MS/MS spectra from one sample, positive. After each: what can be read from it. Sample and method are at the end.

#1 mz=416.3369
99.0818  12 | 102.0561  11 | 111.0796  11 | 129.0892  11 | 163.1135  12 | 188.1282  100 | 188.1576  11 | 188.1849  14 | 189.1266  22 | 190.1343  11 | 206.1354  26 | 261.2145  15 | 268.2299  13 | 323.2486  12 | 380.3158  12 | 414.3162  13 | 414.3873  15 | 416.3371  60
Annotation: Likely formula C23H45NO5 ([M+H]+, ion C23H46NO5+). Likely class: Fatty Acyls. This scan alone may not settle the call. Elutes at 427 s.
Annotated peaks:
416.3371: precursor
380.3158: C23H42NO3+ loss of 2 H2O
189.1266: C13H17O+
188.1282: C9H18NO3+
111.0796: C7H11O+
102.0561: C4H8NO2+
99.0818: C6H11O+
Possible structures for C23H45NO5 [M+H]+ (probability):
CCCCCCCCCCCCCC(=O)OCCCNC(=O)C(O)C(C)(C)CO (in silico) (13%)
none of these (87%)

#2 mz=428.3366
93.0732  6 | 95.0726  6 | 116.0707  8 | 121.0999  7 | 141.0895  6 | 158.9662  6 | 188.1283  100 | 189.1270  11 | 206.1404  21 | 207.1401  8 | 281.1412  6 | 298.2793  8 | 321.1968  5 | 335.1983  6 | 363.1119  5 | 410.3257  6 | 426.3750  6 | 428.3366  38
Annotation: Tentative composition C24H46NO5+. Elutes at 427 s.
Annotated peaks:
428.3366: precursor
410.3257: C24H44NO4+ loss of H2O
206.1404: C9H20NO4+
189.1270: C13H17O+
188.1283: C9H18NO3+
141.0895: C8H13O2+
121.0999: C9H13+
116.0707: C5H10NO2+

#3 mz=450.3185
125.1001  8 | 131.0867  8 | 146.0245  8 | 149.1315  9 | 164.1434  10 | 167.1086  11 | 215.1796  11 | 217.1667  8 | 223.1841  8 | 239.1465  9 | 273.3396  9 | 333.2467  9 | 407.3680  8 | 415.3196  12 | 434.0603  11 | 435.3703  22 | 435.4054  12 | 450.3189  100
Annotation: Tentative composition C24H45NNaO5+. This ion alone may not settle the call. Elutes at 428 s.

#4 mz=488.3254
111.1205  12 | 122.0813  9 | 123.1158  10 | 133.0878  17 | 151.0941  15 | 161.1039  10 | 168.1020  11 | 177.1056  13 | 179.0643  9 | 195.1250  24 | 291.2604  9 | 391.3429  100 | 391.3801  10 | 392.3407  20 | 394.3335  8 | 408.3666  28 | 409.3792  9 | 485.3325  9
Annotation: The ion is C22H50NO8S+. Likely class: Organic sulfuric acids and derivatives. This scan alone may not settle the call. Elutes at 428 s.
Annotated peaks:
391.3429: C22H47O5+ loss of H3NO3S
168.1020: C9H14NO2+
123.1158: C9H15+

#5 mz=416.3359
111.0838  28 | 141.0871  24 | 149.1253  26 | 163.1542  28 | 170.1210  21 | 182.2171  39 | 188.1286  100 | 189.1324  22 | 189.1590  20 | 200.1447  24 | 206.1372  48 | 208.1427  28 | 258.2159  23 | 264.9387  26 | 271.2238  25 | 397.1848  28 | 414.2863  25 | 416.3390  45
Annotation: The ion is C23H46NO5+. This scan alone may not settle the call. Much of the strong signal is not assigned to this ion. Elutes at 428 s.

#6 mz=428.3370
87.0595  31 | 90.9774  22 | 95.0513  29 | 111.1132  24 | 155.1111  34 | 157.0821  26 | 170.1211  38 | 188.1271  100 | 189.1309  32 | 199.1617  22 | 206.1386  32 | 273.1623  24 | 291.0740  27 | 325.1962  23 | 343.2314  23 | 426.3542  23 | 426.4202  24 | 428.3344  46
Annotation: Tentative composition C24H46NO5+. This scan alone may not settle the call. Much of the strong signal is not assigned to this ion. Elutes at 429 s.

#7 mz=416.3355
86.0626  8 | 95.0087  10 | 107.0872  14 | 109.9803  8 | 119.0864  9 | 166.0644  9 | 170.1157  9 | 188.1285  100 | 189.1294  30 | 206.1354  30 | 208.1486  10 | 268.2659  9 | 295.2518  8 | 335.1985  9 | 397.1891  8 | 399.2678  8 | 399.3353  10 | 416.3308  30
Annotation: Likely formula C23H45NO5 ([M+H]+, ion C23H46NO5+). Likely class: Fatty Acyls. This scan alone may not settle the call. Elutes at 429 s.
Annotated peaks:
188.1285: C9H18NO3+
119.0864: C9H11+
Possible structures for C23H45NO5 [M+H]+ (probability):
CCCCCCCCCCCCCC(=O)OCCCNC(=O)C(O)C(C)(C)CO (in silico) (13%)
none of these (87%)

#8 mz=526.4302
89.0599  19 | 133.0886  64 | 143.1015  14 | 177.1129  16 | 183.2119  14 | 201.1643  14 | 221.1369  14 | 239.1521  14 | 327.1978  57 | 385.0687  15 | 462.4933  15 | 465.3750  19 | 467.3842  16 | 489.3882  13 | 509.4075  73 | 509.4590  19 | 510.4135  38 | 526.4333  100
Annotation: Tentative composition C27H60NO8+. This scan alone may not settle the call. Elutes at 430 s.

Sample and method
Species: Homo sapiens
Acquired on: maXis
Study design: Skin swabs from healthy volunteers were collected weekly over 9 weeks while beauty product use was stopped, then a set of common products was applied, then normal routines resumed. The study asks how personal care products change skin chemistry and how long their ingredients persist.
Material: skin swab, Face
Treatment: common beauty products applied
Clinical group: healthy
Method: C18 positive ESI, maXis Q-TOF
Time: week 5.5
Title: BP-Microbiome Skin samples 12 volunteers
